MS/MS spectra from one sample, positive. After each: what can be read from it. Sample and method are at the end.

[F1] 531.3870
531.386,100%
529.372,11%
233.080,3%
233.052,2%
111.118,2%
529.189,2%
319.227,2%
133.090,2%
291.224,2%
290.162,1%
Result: Ion formula probably C27H56NaO8+. Another ion of the same compound would help confirm this. Elutes at 390 s.

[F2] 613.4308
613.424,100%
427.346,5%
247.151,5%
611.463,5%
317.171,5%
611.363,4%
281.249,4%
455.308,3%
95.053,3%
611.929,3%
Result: Ion formula probably C32H62NaO9+. Another ion of the same compound would help confirm this. Elutes at 462 s.

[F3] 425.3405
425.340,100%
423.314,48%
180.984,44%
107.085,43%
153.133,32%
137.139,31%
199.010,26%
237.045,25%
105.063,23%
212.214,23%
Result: Ion formula probably C29H45O2+. Some main peaks are unassigned, so the spectrum may be mixed. Elutes at 474 s.

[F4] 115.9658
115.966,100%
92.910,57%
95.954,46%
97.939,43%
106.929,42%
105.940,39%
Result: Reads as inorganic or metal-containing ion. This scan alone may not settle the call. Estimated probability 0.76. Elutes at 598 s.

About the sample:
Species: Homo sapiens
Acquired on: maXis
Preparation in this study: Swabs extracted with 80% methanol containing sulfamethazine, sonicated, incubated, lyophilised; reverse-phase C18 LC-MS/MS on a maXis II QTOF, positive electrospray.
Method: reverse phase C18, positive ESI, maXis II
Clinical group: deceased
Material: skin swab
Extract: 80% methanol
Treatment: decomposition of donor body outdoors
Project: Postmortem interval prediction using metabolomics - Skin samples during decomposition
